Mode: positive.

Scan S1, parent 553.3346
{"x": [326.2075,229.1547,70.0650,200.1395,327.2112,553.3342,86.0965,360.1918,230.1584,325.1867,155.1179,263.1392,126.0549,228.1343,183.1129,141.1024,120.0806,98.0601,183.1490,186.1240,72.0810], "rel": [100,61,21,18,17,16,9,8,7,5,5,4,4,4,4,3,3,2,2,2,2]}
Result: [M+H]+ of C26H44N6O7; a weak lead is CCC(C)C(NC(=O)C(N)CC(N)=O)C(=O)N1CCCC1C(=O)N1CCCC1C(=O)NC(CC(C)C)C(=O)O or something close to it. Class: Polypeptides. tR 4.6 min.
Structure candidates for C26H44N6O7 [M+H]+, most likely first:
  CCC(C)C(NC(=O)C(N)CC(N)=O)C(=O)N1CCCC1C(=O)N1CCCC1C(=O)NC(CC(C)C)C(=O)O 0.30
  CCC(C)C(NC(=O)C1CCCN1C(=O)C1CCCN1C(=O)C(NC(=O)C(N)CC(N)=O)C(C)CC)C(=O)O (in silico) 0.10
  none of these 0.60
Fragment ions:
  553.3342 C26H45N6O7+ (precursor)
  360.1918 C19H26N3O4+
  326.2075 C16H28N3O4+
  325.1867 C15H25N4O4+
  263.1392 C14H19N2O3+
  229.1547 C11H21N2O3+
  200.1395 C9H18N3O2+
  155.1179 C8H15N2O+
  126.0549 C6H8NO2+
  86.0965 C5H12N+
  70.0650 C4H8N+

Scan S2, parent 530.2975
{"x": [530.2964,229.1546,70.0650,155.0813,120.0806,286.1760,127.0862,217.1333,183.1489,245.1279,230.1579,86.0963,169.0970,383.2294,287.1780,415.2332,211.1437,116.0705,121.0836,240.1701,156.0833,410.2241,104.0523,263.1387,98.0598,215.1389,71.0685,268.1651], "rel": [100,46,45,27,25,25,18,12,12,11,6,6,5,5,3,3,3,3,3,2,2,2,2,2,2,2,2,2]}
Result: [M+H]+ of C27H39N5O6; a weak lead is CCC(C)C(NC(=O)C1CCCN1C(=O)CNC(=O)C1CCCN1C(=O)C(N)Cc1ccccc1)C(=O)O or something close to it. Class: Polypeptides. tR 4.5 min.
Structure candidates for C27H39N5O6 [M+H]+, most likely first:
  CCC(C)C(NC(=O)C1CCCN1C(=O)CNC(=O)C1CCCN1C(=O)C(N)Cc1ccccc1)C(=O)O 0.40
  CC(C)CC(NC(=O)C1CCCN1C(=O)CNC(=O)C1CCCN1C(=O)C(N)Cc1ccccc1)C(=O)O (in silico) 0.04
  none of these 0.56
Fragment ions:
  530.2964 C27H40N5O6+ (precursor)
  415.2332 C22H31N4O4+
  383.2294 C18H31N4O5+
  286.1760 C13H24N3O4+
  268.1651 C13H22N3O3+
  263.1387 C14H19N2O3+
  245.1279 C14H17N2O2+
  240.1701 C12H22N3O2+
  229.1546 C11H21N2O3+
  217.1333 C13H17N2O+
  215.1389 C10H19N2O3+
  211.1437 C11H19N2O2+
  169.0970 C8H13N2O2+
  155.0813 C7H11N2O2+
  127.0862 C6H11N2O+
  116.0705 C5H10NO2+
  98.0598 C5H8NO+
  86.0963 C5H12N+
  70.0650 C4H8N+

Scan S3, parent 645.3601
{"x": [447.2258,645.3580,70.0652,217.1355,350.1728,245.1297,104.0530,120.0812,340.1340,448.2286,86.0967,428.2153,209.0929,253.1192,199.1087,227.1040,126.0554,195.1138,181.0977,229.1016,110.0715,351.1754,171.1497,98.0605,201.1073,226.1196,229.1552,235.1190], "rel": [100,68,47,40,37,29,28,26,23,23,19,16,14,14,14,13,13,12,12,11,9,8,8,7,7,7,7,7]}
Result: By mass alone: 110.0715 C5H8N3+, 98.0605 C5H8NO+, 86.0967 C5H12N+, 70.0652 C4H8N+. Often a marker: 86.0967 (leucine or isoleucine immonium), 70.0652 (proline immonium); isomers are possible. tR 4.4 min.

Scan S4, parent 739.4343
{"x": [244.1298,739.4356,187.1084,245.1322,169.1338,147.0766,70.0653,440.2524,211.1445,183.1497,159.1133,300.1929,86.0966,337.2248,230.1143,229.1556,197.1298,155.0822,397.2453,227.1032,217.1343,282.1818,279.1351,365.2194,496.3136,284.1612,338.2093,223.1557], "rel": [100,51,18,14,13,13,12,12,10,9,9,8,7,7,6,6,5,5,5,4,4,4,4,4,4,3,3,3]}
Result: C34H59N8O10+; most likely C34H58N8O10 as [M+H]+. No structure assigned. A better scan would help confirm this. tR 4.5 min.
Fragment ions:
  739.4356 C34H59N8O10+ (precursor)
  300.1929 C15H22N7+
  282.1818 C14H24N3O3+
  279.1351 C15H15N6+
  217.1343 C13H17N2O+
  211.1445 C11H19N2O2+
  187.1084 C8H15N2O3+
  169.1338 C9H17N2O+
  159.1133 C7H15N2O2+
  155.0822 C7H11N2O2+
  147.0766 C5H11N2O3+
  86.0966 C5H12N+
  70.0653 C4H8N+

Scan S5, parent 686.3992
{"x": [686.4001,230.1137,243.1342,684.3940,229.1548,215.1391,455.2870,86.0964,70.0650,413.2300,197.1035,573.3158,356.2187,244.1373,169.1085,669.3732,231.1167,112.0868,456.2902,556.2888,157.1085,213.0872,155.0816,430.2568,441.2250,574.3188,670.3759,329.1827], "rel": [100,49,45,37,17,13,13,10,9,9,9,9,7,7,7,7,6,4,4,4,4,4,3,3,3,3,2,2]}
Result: C33H52N9O7+; most likely C33H51N9O7 as [M+H]+. No structure assigned. tR 4.4 min.
Structure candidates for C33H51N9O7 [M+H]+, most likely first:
  CCC(C)C(NC(=O)C1CCCN1C(=O)C(Cc1ccccc1)NC(=O)C1CCCN1C(=O)CNC(=O)C(N)CCCNC(=N)N)C(=O)O 0.47
  none of these 0.53
Fragment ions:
  669.3732 C33H49N8O7+ (NH3 lost)
  441.2250 C22H29N6O4+
  430.2568 C21H32N7O3+
  413.2300 C21H29N6O3+
  229.1548 C11H21N2O3+
  215.1391 C10H19N2O3+
  197.1035 C8H13N4O2+
  169.1085 C7H13N4O+
  157.1085 C6H13N4O+
  155.0816 C7H11N2O2+
  112.0868 C5H10N3+
  86.0964 C5H12N+
  70.0650 C4H8N+

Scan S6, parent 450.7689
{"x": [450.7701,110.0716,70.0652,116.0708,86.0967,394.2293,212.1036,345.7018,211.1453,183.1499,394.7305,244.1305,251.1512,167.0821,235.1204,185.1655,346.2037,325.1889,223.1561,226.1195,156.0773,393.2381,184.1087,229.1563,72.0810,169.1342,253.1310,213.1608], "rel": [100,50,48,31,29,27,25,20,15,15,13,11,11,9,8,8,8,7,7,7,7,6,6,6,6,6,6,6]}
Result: By mass alone: 116.0708 C5H10NO2+, 110.0716 C5H8N3+, 86.0967 C5H12N+, 72.0810 C4H10N+, 70.0652 C4H8N+. Often a marker: 110.0716 (histidine immonium), 86.0967 (leucine or isoleucine immonium), 70.0652 (proline immonium); isomers are possible. tR 4.4 min.

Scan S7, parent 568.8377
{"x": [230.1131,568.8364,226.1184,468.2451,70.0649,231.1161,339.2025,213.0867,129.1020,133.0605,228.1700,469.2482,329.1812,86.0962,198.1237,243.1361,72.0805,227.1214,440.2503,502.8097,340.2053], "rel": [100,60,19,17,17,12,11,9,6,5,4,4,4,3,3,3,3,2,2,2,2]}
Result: By mass alone: 129.1020 C6H13N2O+, 70.0649 C4H8N+. Often a marker: 70.0649 (proline immonium); isomers are possible. tR 4.5 min.

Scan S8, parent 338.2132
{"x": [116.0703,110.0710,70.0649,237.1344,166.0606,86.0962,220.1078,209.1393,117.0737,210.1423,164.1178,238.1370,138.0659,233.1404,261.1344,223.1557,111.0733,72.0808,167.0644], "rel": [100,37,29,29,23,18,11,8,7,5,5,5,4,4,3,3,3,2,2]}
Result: By mass alone: 116.0703 C5H10NO2+, 110.0710 C5H8N3+, 86.0962 C5H12N+, 70.0649 C4H8N+. Often a marker: 110.0710 (histidine immonium), 86.0962 (leucine or isoleucine immonium), 70.0649 (proline immonium); isomers are possible. tR 4.5 min.

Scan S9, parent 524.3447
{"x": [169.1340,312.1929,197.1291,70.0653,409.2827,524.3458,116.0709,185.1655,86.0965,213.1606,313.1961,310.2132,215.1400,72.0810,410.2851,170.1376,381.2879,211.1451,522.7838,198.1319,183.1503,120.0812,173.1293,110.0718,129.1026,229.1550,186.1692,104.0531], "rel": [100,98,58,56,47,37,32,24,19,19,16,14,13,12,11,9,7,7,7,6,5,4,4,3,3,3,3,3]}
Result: [M+H]+ of C26H45N5O6; a weak lead is CC(C)CC(NC(=O)C(N)C(C)C)C(=O)N1CCCC1C(=O)NC(C(=O)N1CCCC1C(=O)O)C(C)C or something close to it. Class: Polypeptides. tR 4.4 min.
Structure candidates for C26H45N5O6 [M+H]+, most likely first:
  CC(C)CC(NC(=O)C(N)C(C)C)C(=O)N1CCCC1C(=O)NC(C(=O)N1CCCC1C(=O)O)C(C)C 0.59
  CCC(C)C(NC(=O)C(N)C(C)C)C(=O)N1CCCC1C(=O)NC(C(=O)N1CCCC1C(=O)O)C(C)C (in silico) 0.03
  none of these 0.38
Fragment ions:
  524.3458 C26H46N5O6+ (precursor)
  312.1929 C17H28O5+•
  310.2132 C16H28N3O3+
  213.1606 C11H21N2O2+
  197.1291 C10H17N2O2+
  185.1655 C10H21N2O+
  169.1340 C9H17N2O+
  116.0709 C5H10NO2+
  86.0965 C5H12N+
  72.0810 C4H10N+
  70.0653 C4H8N+

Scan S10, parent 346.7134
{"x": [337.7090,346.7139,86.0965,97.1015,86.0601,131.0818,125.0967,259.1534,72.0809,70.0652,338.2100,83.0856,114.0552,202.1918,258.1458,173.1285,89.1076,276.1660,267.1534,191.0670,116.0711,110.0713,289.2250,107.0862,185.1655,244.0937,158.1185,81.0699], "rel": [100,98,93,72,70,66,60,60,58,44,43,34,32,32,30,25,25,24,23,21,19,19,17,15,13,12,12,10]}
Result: By mass alone: 131.0818 C5H11N2O2+, 114.0552 C5H8NO2+, 110.0713 C5H8N3+, 97.1015 C7H13+, 89.1076 C4H13N2+, 86.0965 C5H12N+, 86.0601 C4H8NO+, 83.0856 C6H11+, 81.0699 C6H9+, 72.0809 C4H10N+, 70.0652 C4H8N+. Often a marker: 110.0713 (histidine immonium), 86.0965 (leucine or isoleucine immonium), 70.0652 (proline immonium); isomers are possible. tR 4.5 min.

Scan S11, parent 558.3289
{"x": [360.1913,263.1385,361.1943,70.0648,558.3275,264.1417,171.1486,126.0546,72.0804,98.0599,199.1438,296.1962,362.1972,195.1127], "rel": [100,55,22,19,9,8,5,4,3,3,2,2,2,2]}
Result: Likely CC(C)C(N)C(=O)NC(C(=O)N1CCCC1C(=O)N1CCCC1C(=O)NC(Cc1ccccc1)C(=O)O)C(C)C or a close isomer (C29H43N5O6, [M+H]+). Class: Polypeptides. tR 4.6 min.
Structure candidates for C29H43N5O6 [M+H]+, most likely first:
  CC(C)C(N)C(=O)NC(C(=O)N1CCCC1C(=O)N1CCCC1C(=O)NC(Cc1ccccc1)C(=O)O)C(C)C 0.79
  none of these 0.21
Fragment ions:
  558.3275 C29H44N5O6+ (precursor)
  360.1913 C19H26N3O4+
  263.1385 C14H19N2O3+
  171.1486 C9H19N2O+
  126.0546 C6H8NO2+
  70.0648 C4H8N+

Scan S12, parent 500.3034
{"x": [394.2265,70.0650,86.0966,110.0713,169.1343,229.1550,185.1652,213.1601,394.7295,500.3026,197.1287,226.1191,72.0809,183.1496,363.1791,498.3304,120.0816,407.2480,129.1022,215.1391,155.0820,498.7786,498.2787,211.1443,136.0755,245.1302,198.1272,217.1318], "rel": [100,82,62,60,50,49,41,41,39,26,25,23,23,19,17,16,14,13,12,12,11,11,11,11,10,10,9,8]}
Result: By mass alone: 136.0755 C8H10NO+, 129.1022 C6H13N2O+, 110.0713 C5H8N3+, 86.0966 C5H12N+, 72.0809 C4H10N+, 70.0650 C4H8N+. Often a marker: 110.0713 (histidine immonium), 86.0966 (leucine or isoleucine immonium), 70.0650 (proline immonium); isomers are possible. tR 4.4 min.

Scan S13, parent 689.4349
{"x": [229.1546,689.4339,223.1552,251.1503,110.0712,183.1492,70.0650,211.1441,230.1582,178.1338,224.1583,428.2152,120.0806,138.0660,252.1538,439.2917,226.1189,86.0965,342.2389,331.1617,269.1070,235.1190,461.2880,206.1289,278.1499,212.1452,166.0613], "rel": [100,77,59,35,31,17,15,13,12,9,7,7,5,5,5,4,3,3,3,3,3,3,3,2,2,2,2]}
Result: [M+H]+ of C34H56N8O7; a weak lead is CC(C)CC(NC(=O)C1CCCN1C(=O)C(CC(C)C)NC(=O)C1CCCN1C(=O)C(CC(C)C)NC(=O)C(N)Cc1cnc[nH]1)C(=O)O or something close to it. tR 4.6 min.
Structure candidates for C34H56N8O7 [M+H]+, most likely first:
  CC(C)CC(NC(=O)C1CCCN1C(=O)C(CC(C)C)NC(=O)C1CCCN1C(=O)C(CC(C)C)NC(=O)C(N)Cc1cnc[nH]1)C(=O)O 0.31
  CC(C)CC(N)C(=O)NC(Cc1cnc[nH]1)C(=O)NC(CC(C)C)C(=O)N1CCCC1C(=O)NC(CC(C)C)C(=O)N1CCCC1C(=O)O 0.04
  none of these 0.65
Fragment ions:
  689.4339 C34H57N8O7+ (precursor)
  251.1503 C12H19N4O2+
  229.1546 C11H21N2O3+
  223.1552 C11H19N4O+
  211.1441 C11H19N2O2+
  178.1338 C10H16N3+
  138.0660 C6H8N3O+
  110.0712 C5H8N3+
  70.0650 C4H8N+

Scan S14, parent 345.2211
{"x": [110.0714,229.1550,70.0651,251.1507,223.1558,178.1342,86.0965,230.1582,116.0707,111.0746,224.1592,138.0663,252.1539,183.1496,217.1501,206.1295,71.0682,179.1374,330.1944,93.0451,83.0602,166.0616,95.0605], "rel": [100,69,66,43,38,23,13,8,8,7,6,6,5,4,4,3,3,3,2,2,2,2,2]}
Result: By mass alone: 138.0663 C6H8N3O+, 116.0707 C5H10NO2+, 110.0714 C5H8N3+, 86.0965 C5H12N+, 70.0651 C4H8N+. Often a marker: 110.0714 (histidine immonium), 70.0651 (proline immonium); isomers are possible. tR 4.7 min.

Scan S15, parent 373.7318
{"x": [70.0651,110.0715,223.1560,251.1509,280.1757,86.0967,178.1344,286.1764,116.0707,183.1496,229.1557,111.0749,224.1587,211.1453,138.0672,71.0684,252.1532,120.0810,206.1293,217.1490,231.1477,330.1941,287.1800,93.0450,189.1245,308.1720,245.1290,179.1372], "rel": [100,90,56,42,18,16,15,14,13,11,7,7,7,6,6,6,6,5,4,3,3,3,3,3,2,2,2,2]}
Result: By mass alone: 116.0707 C5H10NO2+, 110.0715 C5H8N3+, 86.0967 C5H12N+, 70.0651 C4H8N+. Often a marker: 110.0715 (histidine immonium), 86.0967 (leucine or isoleucine immonium), 70.0651 (proline immonium); isomers are possible. tR 4.7 min.

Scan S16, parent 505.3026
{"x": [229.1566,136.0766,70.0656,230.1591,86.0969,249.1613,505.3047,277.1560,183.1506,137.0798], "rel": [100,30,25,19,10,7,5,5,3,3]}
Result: [M+H]+ of C26H40N4O6; a weak lead is CCC(C)C(NC(=O)C1CCCN1C(=O)C(NC(=O)C(N)Cc1ccc(O)cc1)C(C)CC)C(=O)O or something close to it. tR 4.5 min.
Fragment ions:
  505.3047 C26H41N4O6+ (precursor)
  229.1566 C14H19N3+•
  86.0969 C5H12N+
  70.0656 C4H8N+

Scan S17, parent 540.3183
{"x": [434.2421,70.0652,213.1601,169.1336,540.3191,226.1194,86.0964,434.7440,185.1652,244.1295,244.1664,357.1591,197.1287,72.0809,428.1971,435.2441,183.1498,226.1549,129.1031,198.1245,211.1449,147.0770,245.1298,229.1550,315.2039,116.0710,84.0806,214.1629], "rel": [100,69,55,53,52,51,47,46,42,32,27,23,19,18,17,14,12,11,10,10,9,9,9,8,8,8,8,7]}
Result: Tentative composition C29H42N5O5+. Another ion of the same compound would help confirm this. tR 4.4 min.
Fragment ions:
  540.3191 C29H42N5O5+ (precursor)
  434.2421 C26H32N3O3+
  244.1295 C10H18N3O4+
  229.1550 C11H21N2O3+
  226.1549 C11H20N3O2+
  213.1601 C11H21N2O2+
  211.1449 C11H19N2O2+
  197.1287 C10H17N2O2+
  185.1652 C10H21N2O+
  169.1336 C9H17N2O+
  147.0770 C5H11N2O3+
  116.0710 C5H10NO2+
  86.0964 C5H12N+
  84.0806 C5H10N+
  72.0809 C4H10N+
  70.0652 C4H8N+

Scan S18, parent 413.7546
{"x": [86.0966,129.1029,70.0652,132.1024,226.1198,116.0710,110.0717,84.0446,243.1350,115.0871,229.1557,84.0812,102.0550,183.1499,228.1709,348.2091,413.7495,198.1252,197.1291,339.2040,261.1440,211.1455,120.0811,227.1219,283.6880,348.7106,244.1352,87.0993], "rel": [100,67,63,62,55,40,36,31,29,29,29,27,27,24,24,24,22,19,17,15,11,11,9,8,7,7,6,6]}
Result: By mass alone: 116.0710 C5H10NO2+, 102.0550 C4H8NO2+, 86.0966 C5H12N+, 84.0812 C5H10N+, 84.0446 C4H6NO+, 70.0652 C4H8N+. Often a marker: 86.0966 (leucine or isoleucine immonium), 84.0812 (lysine or pipecolate immonium), 84.0446 (glutamate or glutamine fragment); isomers are possible. tR 4.4 min.

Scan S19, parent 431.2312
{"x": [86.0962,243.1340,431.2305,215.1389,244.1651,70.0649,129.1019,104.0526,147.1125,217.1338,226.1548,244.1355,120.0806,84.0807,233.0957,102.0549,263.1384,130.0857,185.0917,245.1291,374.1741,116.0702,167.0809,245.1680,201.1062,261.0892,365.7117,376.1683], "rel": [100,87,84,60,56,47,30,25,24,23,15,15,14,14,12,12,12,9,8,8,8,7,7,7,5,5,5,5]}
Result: By mass alone: 167.0809 C8H11N2O2+, 147.1125 C6H15N2O2+, 130.0857 C6H12NO2+, 129.1019 C6H13N2O+, 116.0702 C5H10NO2+, 102.0549 C4H8NO2+, 86.0962 C5H12N+, 84.0807 C5H10N+, 70.0649 C4H8N+. Often a marker: 86.0962 (leucine or isoleucine immonium), 70.0649 (proline immonium); isomers are possible. tR 4.6 min.

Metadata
Organism: Burkholderia
Mass spectrometer: impact
This injection: medium: LB; extract: solid-phase extraction; strain: Burkholderia cenocepacia K56-2; genotype: hmgA variant
Title: Burkholderia trimethoprim LB
Keywords: Burkholderia, Trimethoprim
